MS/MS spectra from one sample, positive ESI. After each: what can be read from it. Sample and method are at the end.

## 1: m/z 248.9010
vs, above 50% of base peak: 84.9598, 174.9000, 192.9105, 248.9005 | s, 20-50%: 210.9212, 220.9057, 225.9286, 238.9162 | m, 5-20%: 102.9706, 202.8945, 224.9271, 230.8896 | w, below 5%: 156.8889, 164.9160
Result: Likely inorganic or metal-containing ion. Retention time: 0.7 min.

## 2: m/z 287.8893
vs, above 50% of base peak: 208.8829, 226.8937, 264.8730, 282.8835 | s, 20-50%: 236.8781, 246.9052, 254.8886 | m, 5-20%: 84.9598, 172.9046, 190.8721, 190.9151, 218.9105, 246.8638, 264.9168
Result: Likely inorganic or metal-containing ion. Retention time: 0.7 min.

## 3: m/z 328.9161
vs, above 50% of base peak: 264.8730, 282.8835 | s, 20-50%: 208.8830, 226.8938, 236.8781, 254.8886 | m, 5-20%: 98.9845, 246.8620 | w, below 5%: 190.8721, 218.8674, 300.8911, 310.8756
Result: Likely inorganic or metal-containing ion. Retention time: 0.7 min.

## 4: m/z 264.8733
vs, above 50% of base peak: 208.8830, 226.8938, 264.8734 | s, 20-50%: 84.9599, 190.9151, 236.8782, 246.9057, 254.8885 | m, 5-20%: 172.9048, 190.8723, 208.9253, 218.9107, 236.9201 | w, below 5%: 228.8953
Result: Likely inorganic or metal-containing ion. Retention time: 0.7 min.

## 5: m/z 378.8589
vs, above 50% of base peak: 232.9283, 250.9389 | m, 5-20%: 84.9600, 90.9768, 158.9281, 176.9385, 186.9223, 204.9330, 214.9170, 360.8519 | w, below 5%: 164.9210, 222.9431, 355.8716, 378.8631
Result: Likely inorganic or metal-containing ion. Retention time: 0.7 min.

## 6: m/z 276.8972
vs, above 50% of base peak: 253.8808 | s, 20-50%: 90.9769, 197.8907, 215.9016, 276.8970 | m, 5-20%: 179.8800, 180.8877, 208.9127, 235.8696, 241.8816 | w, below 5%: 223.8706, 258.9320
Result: Likely inorganic or metal-containing ion. Retention time: 0.8 min.

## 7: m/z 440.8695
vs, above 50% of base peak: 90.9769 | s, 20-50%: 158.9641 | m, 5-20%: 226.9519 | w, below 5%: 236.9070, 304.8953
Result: Likely inorganic or metal-containing ion. Retention time: 0.8 min.

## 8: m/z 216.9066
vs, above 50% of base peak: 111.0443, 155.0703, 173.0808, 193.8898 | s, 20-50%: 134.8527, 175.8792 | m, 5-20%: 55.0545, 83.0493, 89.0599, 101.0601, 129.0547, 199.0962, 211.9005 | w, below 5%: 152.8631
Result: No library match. No formula scored well. Retention time: 0.9 min.

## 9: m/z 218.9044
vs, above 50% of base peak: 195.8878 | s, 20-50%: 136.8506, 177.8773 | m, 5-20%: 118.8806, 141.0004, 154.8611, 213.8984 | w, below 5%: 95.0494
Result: Likely inorganic or metal-containing ion. Retention time: 0.9 min.

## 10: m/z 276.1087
vs, above 50% of base peak: 138.0548 [C7H8NO2+] | s, 20-50%: 126.0550 [C6H8NO2+], 144.0656 [C6H10NO3+], 168.0654 [C8H10NO3+] | m, 5-20%: 96.0445 [C5H6NO+], 98.0604 [C5H8NO+], 186.0759 [C8H12NO4+], 213.0757 [C10H13O5+], 223.0605 [C11H11O5+], 241.0710 [C11H13O6+], 259.0811 [C11H15O7+] | w, below 5%: 84.0446 [C4H6NO+], 181.0854 [C10H13O3+], 195.0649 [C10H11O4+]
Result: Likely N-Acetylmuramic Acid, CC(=O)NC1C(O)OC(CO)C(O)C1OC(C)C(=O)O (C11H19NO8, [M+H-H2O]+). Class: Organooxygen compounds. Retention time: 1.3 min.
Structure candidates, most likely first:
  0.75 N-Acetylmuramic Acid, CC(=O)NC1C(O)OC(CO)C(O)C1OC(C)C(=O)O as [M+H-H2O]+
  0.13 CC(O)=NC1C2OCC(O2)C(O)C1OC(C)C(=O)O as [M+H]+
  0.12 something else

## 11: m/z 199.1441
vs, above 50% of base peak: 100.0760 [C5H10NO+] | m, 5-20%: 69.0699 [C5H9+], 97.0651 [C6H9O+], 111.0808 [C7H11O+], 111.1171 [C8H15+], 125.0027, 139.0753 [C8H11O2+], 153.0548, 158.0027, 176.0133, 181.0849 | w, below 5%: 93.0701 [C7H9+], 106.9924, 153.0911 [C9H13O2+]
Result: Tentative composition C10H19N2O2+. Retention time: 2.2 min.

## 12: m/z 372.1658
vs, above 50% of base peak: 117.0548 [C5H9O3+] | s, 20-50%: 89.0599 [C4H9O2+], 133.0859 | m, 5-20%: 59.0494 [C3H7O+], 161.0810 [C7H13O4+], 177.1121 [C8H17O4+], 291.1222 [C16H19O5+], 319.1171 [C17H19O6+], 337.0906, 337.1276 [C17H21O7+], 355.1383 [C17H23O8+], 355.1949 | w, below 5%: 273.1117 [C16H17O4+], 309.1329 [C16H21O6+]
Result: C17H26NO8+; most likely C17H22O8 as [M+NH4]+. No structure assigned. Retention time: 3.5 min.

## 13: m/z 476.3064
vs, above 50% of base peak: 87.0443 [C4H7O2+], 89.0599 [C4H9O2+], 133.0859 | s, 20-50%: 131.0703 [C6H11O3+], 175.0965 [C8H15O4+] | m, 5-20%: 59.0494 [C3H7O+], 103.0758 [C5H11O2+], 117.0547 [C5H9O3+], 130.1590, 177.1120 [C8H17O4+], 219.1226 [C10H19O5+], 427.2532 [C19H39O10+] | w, below 5%: 459.2797 [C20H43O11+], 476.3100 [precursor]
Result: Tentatively decaethylene glycol, OCCOCCOCCOCCOCCOCCOCCOCCOCCOCCO (C20H42O11, [M+NH4]+). Class: Organooxygen compounds. Retention time: 3.8 min.
Structure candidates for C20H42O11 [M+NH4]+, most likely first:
  0.70 decaethylene glycol, OCCOCCOCCOCCOCCOCCOCCOCCOCCOCCO
  0.03 COC(COCCOCCOCCOCCOCCOCCOCCOCCO)OC
  0.27 something else

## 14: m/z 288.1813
vs, above 50% of base peak: 113.0600 [C6H9O2+], 253.1074, 271.1181 | s, 20-50%: 123.0806 [C8H11O+], 169.1223 [C10H17O2+], 179.1065 [C11H15O2+], 207.1018 [C12H15O3+], 225.1124 [C12H17O4+], 235.0970, 235.1330 [C14H19O3+], 253.1437 [C14H21O4+] | m, 5-20%: 103.0394 [C4H7O3+], 165.0910, 271.1539 [C14H23O5+]
Result: C14H26NO5+; most likely C14H22O5 as [M+NH4]+. No structure assigned. This scan alone may not settle the call. Retention time: 4.0 min.

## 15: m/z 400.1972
vs, above 50% of base peak: 74.0965, 89.0600 [C4H9O2+], 130.1592, 271.1542 [C14H23O5+], 365.1595 [C19H25O7+] | s, 20-50%: 57.0701 [C4H9+], 100.1124, 165.0909 [C10H13O2+], 319.1543 [C18H23O5+], 337.1649 [C18H25O6+], 347.1486 [C19H23O6+], 347.1861, 365.1970, 383.1696 [C19H27O8+]
Result: Tentative composition C19H30NO8+. Retention time: 4.7 min.

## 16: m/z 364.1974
vs, above 50% of base peak: 97.0652 [C6H9O+], 115.0757 [C6H11O2+] | s, 20-50%: 55.0545 [C4H7+], 71.0492 [C4H7O+], 73.0649 [C4H9O+], 99.0444 [C5H7O2+], 111.0808 [C7H11O+] | m, 5-20%: 57.0338 [C3H5O+], 59.0494 [C3H7O+], 69.0699 [C5H9+], 101.0602 [C5H9O2+], 113.0601 [C6H9O2+], 123.0806 [C8H11O+], 125.0599 [C7H9O2+]
Result: Tentative composition C16H30NO8+. Retention time: 5.2 min.

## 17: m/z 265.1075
vs, above 50% of base peak: 119.0495 [C8H7O+], 205.1224, 219.1384, 247.1331 | s, 20-50%: 69.0336 [C4H5O+], 107.0858 [C8H11+], 109.0652 [C7H9O+], 123.0805 [C8H11O+], 159.1171 [C12H15+], 177.1276 [C12H17O+], 201.1275, 229.1228, 247.1700, 265.1081 [precursor]
Result: Tentative composition C14H17O5+. Retention time: 5.3 min.

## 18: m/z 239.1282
vs, above 50% of base peak: 59.0494 [C3H7O+], 89.0599 [C4H9O2+], 105.0338 [C7H5O+], 123.0806 [C8H11O+], 163.0753 [C10H11O2+], 221.1537 | s, 20-50%: 121.1012 [C9H13+], 133.0858, 137.0961 [C9H13O+], 179.1067 [C11H15O2+], 221.1184 [C13H17O3+] | m, 5-20%: 95.0858 [C7H11+], 119.0859 [C9H11+], 163.1116 [C11H15O+]
Result: C13H19O4+; most likely C13H18O4 as [M+H]+. No structure assigned. Class: Benzene and substituted derivatives. Retention time: 5.6 min.

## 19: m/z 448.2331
vs, above 50% of base peak: 105.0702 [C8H9+] | m, 5-20%: 74.0965, 119.0494 [C8H7O+], 130.1590, 159.0654 [C7H11O4+] | w, below 5%: 69.0335, 83.0493, 111.0442, 121.0649 [C8H9O+], 129.0547 [C6H9O3+], 295.1177
Result: C24H34NO7+; most likely C24H30O7 as [M+NH4]+. No structure assigned. Retention time: 7.1 min.

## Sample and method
Source given for the study: Cyanobacteria
Instrument: Q Exactive
Study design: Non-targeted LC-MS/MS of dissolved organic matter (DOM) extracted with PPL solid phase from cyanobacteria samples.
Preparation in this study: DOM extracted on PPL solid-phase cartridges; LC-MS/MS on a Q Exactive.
Extract: PPL solid phase extraction
Material: dissolved organic matter PPL extract
Project: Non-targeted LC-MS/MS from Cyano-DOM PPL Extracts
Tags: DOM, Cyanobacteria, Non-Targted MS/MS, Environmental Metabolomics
